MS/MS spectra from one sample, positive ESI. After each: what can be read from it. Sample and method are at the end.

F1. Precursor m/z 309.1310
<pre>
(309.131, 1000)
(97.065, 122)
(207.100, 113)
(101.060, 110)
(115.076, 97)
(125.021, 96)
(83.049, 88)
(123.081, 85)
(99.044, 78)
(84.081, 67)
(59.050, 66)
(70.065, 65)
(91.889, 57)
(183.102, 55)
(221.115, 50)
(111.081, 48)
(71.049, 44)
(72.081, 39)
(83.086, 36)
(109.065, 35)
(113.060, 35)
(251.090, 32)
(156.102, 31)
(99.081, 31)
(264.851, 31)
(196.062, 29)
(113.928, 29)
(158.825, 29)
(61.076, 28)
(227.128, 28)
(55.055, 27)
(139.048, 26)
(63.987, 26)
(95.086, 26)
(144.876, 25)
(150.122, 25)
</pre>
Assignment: Small ions: 115.076 C6H11O2+, 113.060 C6H9O2+, 111.081 C7H11O+, 109.065 C7H9O+, 101.060 C5H9O2+, 99.081 C6H11O+, 99.044 C5H7O2+, 97.065 C6H9O+, 95.086 C7H11+, 84.081 C5H10N+, 83.086 C6H11+, 83.049 C5H7O+, 72.081 C4H10N+, 71.049 C4H7O+, 70.065 C4H8N+, 61.076 C2H9N2+, 59.050 C3H7O+, 55.055 C4H7+. Formula candidates: C12H17N6O4+ (score 0.35, explains 95%). Retention time: 2.2 min.

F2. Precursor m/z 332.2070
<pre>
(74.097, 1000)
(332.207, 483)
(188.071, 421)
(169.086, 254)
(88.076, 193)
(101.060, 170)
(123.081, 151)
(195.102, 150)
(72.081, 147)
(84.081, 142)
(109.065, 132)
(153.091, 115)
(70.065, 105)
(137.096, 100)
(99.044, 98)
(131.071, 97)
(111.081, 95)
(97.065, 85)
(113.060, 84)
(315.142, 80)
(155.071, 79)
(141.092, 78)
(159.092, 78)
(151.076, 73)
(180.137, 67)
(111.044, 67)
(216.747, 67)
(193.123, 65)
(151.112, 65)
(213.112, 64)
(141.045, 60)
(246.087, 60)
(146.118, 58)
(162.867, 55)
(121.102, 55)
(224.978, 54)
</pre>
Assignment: Ion formula probably C16H30NO6+. A better scan would help confirm this. Estimated probability 0.79. Retention time: 2.3 min.
Peaks: 332.207 = C16H30NO6+ (precursor); 213.112 = C11H17O4+ loss of C5H13NO2; 169.086 = C9H13O3+ loss of C7H17NO3; 155.071 = C8H11O3+ loss of C8H19NO3; 153.091 = C9H13O2+ loss of C7H17NO4; 151.112 = C10H15O+ loss of C6H15NO5; 151.076 = C9H11O2+ loss of C7H19NO4; 146.118 = C7H16NO2+ loss of C9H14O4; 141.092 = C8H13O2+ loss of C8H17NO4; 137.096 = C9H13O+ loss of C7H17NO5; 131.071 = C6H11O3+; 121.102 = C9H13+; 113.060 = C6H9O2+; 111.081 = C7H11O+; 111.044 = C6H7O2+; 109.065 = C7H9O+; 101.060 = C5H9O2+; 99.044 = C5H7O2+; 97.065 = C6H9O+; 88.076 = C4H10NO+; 84.081 = C5H10N+; 74.097 = C4H12N+; 72.081 = C4H10N+; 70.065 = C4H8N+

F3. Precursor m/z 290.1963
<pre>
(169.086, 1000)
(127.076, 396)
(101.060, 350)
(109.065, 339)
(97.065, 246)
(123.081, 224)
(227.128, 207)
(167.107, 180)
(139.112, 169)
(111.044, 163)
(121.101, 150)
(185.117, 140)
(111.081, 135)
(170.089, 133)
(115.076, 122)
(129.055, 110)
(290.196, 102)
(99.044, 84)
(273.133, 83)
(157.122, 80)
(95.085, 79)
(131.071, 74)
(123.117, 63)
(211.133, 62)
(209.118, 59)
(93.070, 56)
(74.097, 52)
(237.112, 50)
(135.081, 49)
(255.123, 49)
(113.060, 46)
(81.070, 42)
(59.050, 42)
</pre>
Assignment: Ion formula probably C14H28NO5+. Estimated probability 0.55. Retention time: 2.3 min.
Peaks: 290.196 = C14H28NO5+ (precursor); 227.128 = C12H19O4+ loss of C2H9NO; 211.133 = C12H19O3+ loss of C2H9NO2; 209.118 = C12H17O3+ loss of C2H11NO2; 185.117 = C10H17O3+ loss of C4H11NO2; 157.122 = C9H17O2+ loss of C5H11NO3; 139.112 = C9H15O+ loss of C5H13NO4; 135.081 = C9H11O+ loss of C5H17NO4; 131.071 = C6H11O3+ loss of C8H17NO2; 129.055 = C6H9O3+ loss of C8H19NO2; 127.076 = C7H11O2+ loss of C7H17NO3; 123.117 = C9H15+ loss of C5H13NO5; 121.101 = C9H13+ loss of C5H15NO5; 115.076 = C6H11O2+ loss of C8H17NO3; 113.060 = C6H9O2+ loss of C8H19NO3; 111.081 = C7H11O+ loss of C7H17NO4; 111.044 = C6H7O2+ loss of C8H21NO3; 109.065 = C7H9O+ loss of C7H19NO4; 101.060 = C5H9O2+ loss of C9H19NO3; 99.044 = C5H7O2+ loss of C9H21NO3; 97.065 = C6H9O+ loss of C8H19NO4; 95.085 = C7H11+ loss of C7H17NO5; 93.070 = C7H9+ loss of C7H19NO5; 81.070 = C6H9+; 59.050 = C3H7O+

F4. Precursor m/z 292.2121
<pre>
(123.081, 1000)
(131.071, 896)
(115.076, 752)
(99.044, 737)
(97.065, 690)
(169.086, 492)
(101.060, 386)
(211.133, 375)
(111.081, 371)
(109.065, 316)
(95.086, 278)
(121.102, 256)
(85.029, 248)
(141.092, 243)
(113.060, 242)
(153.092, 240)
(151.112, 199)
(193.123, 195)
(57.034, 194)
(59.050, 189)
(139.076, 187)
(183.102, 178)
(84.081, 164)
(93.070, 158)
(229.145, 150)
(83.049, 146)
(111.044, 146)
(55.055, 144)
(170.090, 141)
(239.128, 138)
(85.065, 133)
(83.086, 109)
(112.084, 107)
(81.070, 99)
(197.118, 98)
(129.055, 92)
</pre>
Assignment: Ion formula probably C14H30NO5+. Another ion of the same compound would help confirm this. Estimated probability 0.54. Retention time: 2.3 min.
Peaks: 229.145 = C12H21O4+ loss of C2H9NO; 211.133 = C12H19O3+ loss of C2H11NO2; 197.118 = C11H17O3+ loss of C3H13NO2; 193.123 = C12H17O2+ loss of C2H13NO3; 153.092 = C9H13O2+ loss of C5H17NO3; 151.112 = C10H15O+ loss of C4H15NO4; 141.092 = C8H13O2+ loss of C6H17NO3; 139.076 = C8H11O2+ loss of C6H19NO3; 131.071 = C6H11O3+ loss of C8H19NO2; 129.055 = C6H9O3+ loss of C8H21NO2; 121.102 = C9H13+ loss of C5H17NO5; 115.076 = C6H11O2+ loss of C8H19NO3; 113.060 = C6H9O2+ loss of C8H21NO3; 111.081 = C7H11O+ loss of C7H19NO4; 111.044 = C6H7O2+ loss of C8H23NO3; 109.065 = C7H9O+ loss of C7H21NO4; 101.060 = C5H9O2+ loss of C9H21NO3; 99.044 = C5H7O2+ loss of C9H23NO3; 97.065 = C6H9O+ loss of C8H21NO4; 95.086 = C7H11+ loss of C7H19NO5; 93.070 = C7H9+ loss of C7H21NO5; 85.065 = C5H9O+; 85.029 = C4H5O2+; 84.081 = C5H10N+; 83.086 = C6H11+; 83.049 = C5H7O+; 81.070 = C6H9+; 59.050 = C3H7O+; 57.034 = C3H5O+; 55.055 = C4H7+

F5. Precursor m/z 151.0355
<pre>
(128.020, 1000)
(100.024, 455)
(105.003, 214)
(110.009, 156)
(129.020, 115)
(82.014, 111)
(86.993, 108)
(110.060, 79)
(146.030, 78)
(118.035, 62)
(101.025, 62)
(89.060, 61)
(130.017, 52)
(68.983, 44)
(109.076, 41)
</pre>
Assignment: Probably not a sample metabolite as such: magnesium adduct ion, MgC5H7N2O2+. Estimated probability 0.79. Retention time: 2.1 min.

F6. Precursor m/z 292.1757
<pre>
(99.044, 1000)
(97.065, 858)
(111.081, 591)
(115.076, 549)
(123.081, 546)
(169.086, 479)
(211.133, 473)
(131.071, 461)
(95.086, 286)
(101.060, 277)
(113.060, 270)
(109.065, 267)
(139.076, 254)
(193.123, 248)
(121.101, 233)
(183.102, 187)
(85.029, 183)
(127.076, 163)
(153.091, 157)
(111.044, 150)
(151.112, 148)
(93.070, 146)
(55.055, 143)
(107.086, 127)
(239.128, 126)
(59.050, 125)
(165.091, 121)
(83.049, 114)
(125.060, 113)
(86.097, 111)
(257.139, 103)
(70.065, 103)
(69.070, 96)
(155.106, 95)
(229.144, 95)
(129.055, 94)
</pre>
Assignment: Ion formula probably C13H26NO6+. Estimated probability 0.58. Retention time: 2.3 min.
Peaks: 257.139 = C13H21O5+ loss of H2O + NH3; 239.128 = C13H19O4+ loss of 2 H2O + NH3; 229.144 = C12H21O4+ loss of CH5NO2; 211.133 = C12H19O3+ loss of CH7NO3; 193.123 = C12H17O2+ loss of CH9NO4; 183.102 = C10H15O3+ loss of C3H11NO3; 165.091 = C10H13O2+ loss of C3H13NO4; 155.106 = C9H15O2+ loss of C4H11NO4; 153.091 = C9H13O2+ loss of C4H13NO4; 151.112 = C10H15O+ loss of C3H11NO5; 139.076 = C8H11O2+ loss of C5H15NO4; 131.071 = C6H11O3+ loss of C7H15NO3; 129.055 = C6H9O3+ loss of C7H17NO3; 127.076 = C7H11O2+ loss of C6H15NO4; 125.060 = C7H9O2+ loss of C6H17NO4; 121.101 = C9H13+ loss of C4H13NO6; 115.076 = C6H11O2+ loss of C7H15NO4; 113.060 = C6H9O2+ loss of C7H17NO4; 111.081 = C7H11O+ loss of C6H15NO5; 111.044 = C6H7O2+ loss of C7H19NO4; 109.065 = C7H9O+ loss of C6H17NO5; 107.086 = C8H11+ loss of C5H15NO6; 101.060 = C5H9O2+ loss of C8H17NO4; 99.044 = C5H7O2+ loss of C8H19NO4; 97.065 = C6H9O+ loss of C7H17NO5; 95.086 = C7H11+ loss of C6H15NO6; 93.070 = C7H9+ loss of C6H17NO6; 85.029 = C4H5O2+; 83.049 = C5H7O+; 69.070 = C5H9+; 59.050 = C3H7O+; 55.055 = C4H7+

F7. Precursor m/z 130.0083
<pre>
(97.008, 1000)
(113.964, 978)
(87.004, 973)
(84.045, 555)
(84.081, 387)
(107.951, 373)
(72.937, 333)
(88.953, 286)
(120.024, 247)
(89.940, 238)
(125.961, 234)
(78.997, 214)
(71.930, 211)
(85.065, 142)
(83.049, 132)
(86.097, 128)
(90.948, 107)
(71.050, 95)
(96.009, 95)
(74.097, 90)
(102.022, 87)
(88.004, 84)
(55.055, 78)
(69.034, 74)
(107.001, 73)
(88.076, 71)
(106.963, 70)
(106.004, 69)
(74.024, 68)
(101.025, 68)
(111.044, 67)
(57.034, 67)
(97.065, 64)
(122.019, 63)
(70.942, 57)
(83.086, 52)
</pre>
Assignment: Small ions: 69.034 C4H5O+, 57.034 C3H5O+. Retention time: 2.1 min.

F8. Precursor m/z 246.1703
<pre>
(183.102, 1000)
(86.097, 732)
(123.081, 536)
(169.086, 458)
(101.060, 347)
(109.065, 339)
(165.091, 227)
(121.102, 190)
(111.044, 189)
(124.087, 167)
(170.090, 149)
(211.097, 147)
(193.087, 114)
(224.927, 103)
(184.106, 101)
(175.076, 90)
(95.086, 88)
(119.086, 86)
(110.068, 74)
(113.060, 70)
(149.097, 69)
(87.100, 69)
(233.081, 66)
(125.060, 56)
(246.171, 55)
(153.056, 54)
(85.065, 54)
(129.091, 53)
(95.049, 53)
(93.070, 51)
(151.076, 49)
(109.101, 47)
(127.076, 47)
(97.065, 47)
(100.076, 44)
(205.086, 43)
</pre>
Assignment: Ion formula probably C12H24NO4+. Estimated probability 0.82. Retention time: 2.1 min.
Peaks: 246.171 = C12H24NO4+ (precursor); 183.102 = C10H15O3+ loss of C2H9NO; 169.086 = C9H13O3+ loss of C3H11NO; 165.091 = C10H13O2+ loss of C2H11NO2; 151.076 = C9H11O2+ loss of C3H13NO2; 149.097 = C10H13O+ loss of C2H11NO3; 129.091 = C7H13O2+ loss of C5H11NO2; 127.076 = C7H11O2+ loss of C5H13NO2; 125.060 = C7H9O2+ loss of C5H15NO2; 121.102 = C9H13+ loss of C3H11NO4; 119.086 = C9H11+ loss of C3H13NO4; 113.060 = C6H9O2+ loss of C6H15NO2; 111.044 = C6H7O2+ loss of C6H17NO2; 109.101 = C8H13+ loss of C4H11NO4; 109.065 = C7H9O+ loss of C5H15NO3; 101.060 = C5H9O2+ loss of C7H15NO2; 97.065 = C6H9O+ loss of C6H15NO3; 95.086 = C7H11+ loss of C5H13NO4; 95.049 = C6H7O+ loss of C6H17NO3; 93.070 = C7H9+ loss of C5H15NO4; 85.065 = C5H9O+ loss of C7H15NO3

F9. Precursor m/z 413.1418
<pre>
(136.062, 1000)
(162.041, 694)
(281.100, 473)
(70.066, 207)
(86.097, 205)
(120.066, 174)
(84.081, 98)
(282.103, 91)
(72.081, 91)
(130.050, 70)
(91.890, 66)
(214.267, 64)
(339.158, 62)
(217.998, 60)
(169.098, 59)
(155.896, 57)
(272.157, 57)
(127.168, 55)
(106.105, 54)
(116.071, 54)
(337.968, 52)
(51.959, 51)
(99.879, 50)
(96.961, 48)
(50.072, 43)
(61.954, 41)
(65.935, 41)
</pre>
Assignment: [M+H]+ of C15H20N6O8, probably N6-Threonylcarbamoyladenosine, CC(O)C(NC(=O)Nc1ncnc2c1ncn2C1OC(CO)C(O)C1O)C(=O)O. Likely class: Purine nucleosides. Estimated probability 0.71. Retention time: 2.1 min.
Peaks: 281.100 = C10H13N6O4+ (*n1cnc2c(NC(=O)NC(C(=O)O)C(C)O)ncnc21); 169.098 = C8H13N2O2+; 162.041 = C6H4N5O+; 136.062 = C5H6N5+ protonated adenine; 130.050 = C5H8NO3+; 120.066 = C4H10NO3+ (*NC(C(=O)O)C(C)O); 116.071 = C5H10NO2+; 86.097 = C5H12N+; 84.081 = C5H10N+; 72.081 = C4H10N+; 70.066 = C4H8N+
Structure candidates for C15H20N6O8 [M+H]+, most likely first: N6-Threonylcarbamoyladenosine, CC(O)C(NC(=O)Nc1ncnc2c1ncn2C1OC(CO)C(O)C1O)C(=O)O, p=0.71; something else, p=0.29

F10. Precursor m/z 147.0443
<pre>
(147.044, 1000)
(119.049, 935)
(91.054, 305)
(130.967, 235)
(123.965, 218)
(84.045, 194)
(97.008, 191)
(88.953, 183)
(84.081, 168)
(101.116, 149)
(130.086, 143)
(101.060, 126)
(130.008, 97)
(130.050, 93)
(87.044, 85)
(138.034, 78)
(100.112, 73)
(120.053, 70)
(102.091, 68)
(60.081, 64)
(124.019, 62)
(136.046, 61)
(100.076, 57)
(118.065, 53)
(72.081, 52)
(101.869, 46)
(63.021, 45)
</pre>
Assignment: Mass differences fit CO to 119.049. Small ions: 91.054 C7H7+, 84.081 C5H10N+, 84.045 C4H6NO+, 72.081 C4H10N+. Retention time: 2.2 min.

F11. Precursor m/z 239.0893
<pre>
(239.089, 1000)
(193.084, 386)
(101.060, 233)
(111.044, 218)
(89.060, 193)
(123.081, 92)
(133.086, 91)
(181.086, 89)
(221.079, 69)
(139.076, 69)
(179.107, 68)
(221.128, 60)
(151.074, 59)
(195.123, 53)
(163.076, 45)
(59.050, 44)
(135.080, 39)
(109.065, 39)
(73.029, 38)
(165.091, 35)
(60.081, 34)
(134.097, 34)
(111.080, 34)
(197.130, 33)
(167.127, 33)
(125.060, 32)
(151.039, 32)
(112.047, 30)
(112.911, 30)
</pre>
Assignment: Ion formula probably C10H16NaO5+. A better scan would help confirm this. Estimated probability 0.73. Retention time: 2.2 min.
Peaks: 239.089 = C10H16NaO5+ (precursor); 221.079 = C10H14NaO4+ loss of H2O; 193.084 = C9H14NaO3+ loss of CH2O2; 181.086 = C10H13O3+ loss of H3NaO2; 165.091 = C10H13O2+ loss of H3NaO3; 163.076 = C10H11O2+ loss of H5NaO3; 151.074 = C7H12NaO2+ loss of C3H4O3; 151.039 = C8H7O3+ loss of C2H9NaO2; 139.076 = C8H11O2+ loss of C2H5NaO3; 135.080 = C9H11O+ loss of CH5NaO4; 133.086 = C6H13O3+ loss of C4H3NaO2; 125.060 = C7H9O2+ loss of C3H7NaO3; 111.080 = C7H11O+ loss of C3H5NaO4; 111.044 = C6H7O2+ loss of C4H9NaO3; 109.065 = C7H9O+ loss of C3H7NaO4; 101.060 = C5H9O2+ loss of C5H7NaO3; 89.060 = C4H9O2+ loss of C6H7NaO3; 73.029 = C3H5O2+ loss of C7H11NaO3; 59.050 = C3H7O+ loss of C7H9NaO4

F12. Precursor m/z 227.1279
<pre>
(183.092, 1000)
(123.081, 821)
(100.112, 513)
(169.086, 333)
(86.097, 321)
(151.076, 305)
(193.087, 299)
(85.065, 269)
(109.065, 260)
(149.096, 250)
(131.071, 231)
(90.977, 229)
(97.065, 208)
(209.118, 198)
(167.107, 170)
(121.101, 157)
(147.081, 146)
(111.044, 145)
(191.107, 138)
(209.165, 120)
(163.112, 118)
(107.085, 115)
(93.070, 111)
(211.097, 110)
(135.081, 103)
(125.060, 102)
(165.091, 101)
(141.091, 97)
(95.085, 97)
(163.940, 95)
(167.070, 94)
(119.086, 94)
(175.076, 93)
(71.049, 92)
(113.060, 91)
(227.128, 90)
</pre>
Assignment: Mass differences fit H2O to 209.118, 2 H2O to 191.107, C2H4O2 to 167.107, CH2O2 + H2O to 163.112. Small ions: 149.096 C10H13O+, 141.091 C8H13O2+, 135.081 C9H11O+, 131.071 C6H11O3+, 125.060 C7H9O2+, 121.101 C9H13+, 119.086 C9H11+, 111.044 C6H7O2+, 109.065 C7H9O+, 107.085 C8H11+, 95.085 C7H11+, 93.070 C7H9+, 86.097 C5H12N+, 85.065 C5H9O+, 71.049 C4H7O+. Retention time: 2.3 min.

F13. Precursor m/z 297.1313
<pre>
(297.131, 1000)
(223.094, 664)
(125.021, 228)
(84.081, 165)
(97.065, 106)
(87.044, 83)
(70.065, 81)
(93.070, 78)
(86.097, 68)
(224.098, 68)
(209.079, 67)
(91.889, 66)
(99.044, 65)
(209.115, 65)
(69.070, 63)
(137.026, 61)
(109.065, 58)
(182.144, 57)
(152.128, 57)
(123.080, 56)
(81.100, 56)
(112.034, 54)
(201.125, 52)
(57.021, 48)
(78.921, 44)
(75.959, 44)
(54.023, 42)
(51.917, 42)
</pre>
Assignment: Small ions: 99.044 C5H7O2+, 97.065 C6H9O+, 93.070 C7H9+, 87.044 C4H7O2+, 86.097 C5H12N+, 84.081 C5H10N+, 70.065 C4H8N+, 69.070 C5H9+. Retention time: 2.3 min.

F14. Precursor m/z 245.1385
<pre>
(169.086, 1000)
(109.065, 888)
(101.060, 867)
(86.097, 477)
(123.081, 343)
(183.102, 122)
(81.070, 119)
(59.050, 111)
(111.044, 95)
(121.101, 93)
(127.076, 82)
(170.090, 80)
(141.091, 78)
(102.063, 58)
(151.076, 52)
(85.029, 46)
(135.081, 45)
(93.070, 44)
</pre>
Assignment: Small ions: 141.091 C8H13O2+, 127.076 C7H11O2+, 121.101 C9H13+, 111.044 C6H7O2+, 109.065 C7H9O+, 101.060 C5H9O2+, 86.097 C5H12N+, 81.070 C6H9+, 59.050 C3H7O+. Retention time: 2.0 min.

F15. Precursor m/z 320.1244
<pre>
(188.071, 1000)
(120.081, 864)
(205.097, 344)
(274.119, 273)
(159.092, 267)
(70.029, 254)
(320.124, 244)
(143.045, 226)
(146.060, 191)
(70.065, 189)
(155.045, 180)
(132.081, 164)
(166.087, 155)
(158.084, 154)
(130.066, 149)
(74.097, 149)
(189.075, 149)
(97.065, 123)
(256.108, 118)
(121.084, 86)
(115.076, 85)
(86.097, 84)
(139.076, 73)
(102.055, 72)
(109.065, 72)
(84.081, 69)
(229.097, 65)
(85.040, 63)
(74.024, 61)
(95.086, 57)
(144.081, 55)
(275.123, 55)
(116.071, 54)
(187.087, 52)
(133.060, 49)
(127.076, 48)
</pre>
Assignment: Tentatively aspartyltryptophan, NC(CC(=O)O)C(=O)NC(Cc1c[nH]c2ccccc12)C(=O)O or a related isomer (C15H17N3O5, [M+H]+). Estimated probability 0.51. Retention time: 2.2 min.
Peaks: 320.124 = C15H18N3O5+ (precursor); 274.119 = C14H16N3O3+ loss of CH2O2; 256.108 = C14H14N3O2+ loss of CH2O2 + H2O; 229.097 = C13H13N2O2+ loss of C2H5NO3; 205.097 = C11H13N2O2+ loss of C4H5NO3; 188.071 = C11H10NO2+ loss of C4H8N2O3; 187.087 = C11H11N2O+ loss of C4H7NO4; 166.087 = C9H12NO2+ loss of C6H6N2O3; 159.092 = C10H11N2+ loss of C5H7NO5; 158.084 = C10H10N2+•; 155.045 = C6H7N2O3+ loss of C9H11NO2; 146.060 = C9H8NO+ loss of C6H10N2O4; 144.081 = C10H10N+ loss of C5H8N2O5; 143.045 = C5H7N2O3+ loss of C10H11NO2; 139.076 = C8H11O2+ loss of C7H7N3O3; 133.060 = C4H9N2O3+ loss of C11H9NO2; 132.081 = C9H10N+ loss of C6H8N2O5; 130.066 = C9H8N+ loss of C6H10N2O5; 127.076 = C7H11O2+ loss of C8H7N3O3; 120.081 = C8H10N+; 116.071 = C5H10NO2+; 115.076 = C6H11O2+; 109.065 = C7H9O+; 102.055 = C4H8NO2+; 97.065 = C6H9O+; 95.086 = C7H11+; 86.097 = C5H12N+; 85.040 = C3H5N2O+; 84.081 = C5H10N+; 74.097 = C4H12N+; 74.024 = C2H4NO2+; 70.065 = C4H8N+; 70.029 = C3H4NO+
Structure candidates for C15H17N3O5 [M+H]+, most likely first: aspartyltryptophan, NC(CC(=O)O)C(=O)NC(Cc1c[nH]c2ccccc12)C(=O)O, p=0.34; NC(CC(=O)NC(Cc1c[nH]c2ccccc12)C(=O)O)C(=O)O, p=0.03; something else, p=0.63

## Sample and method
Species: Mus musculus
Acquired on: Q Exactive
Treatment: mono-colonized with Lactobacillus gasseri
Material: feces
Data set: Mono-Colonized GF Reporter Mice
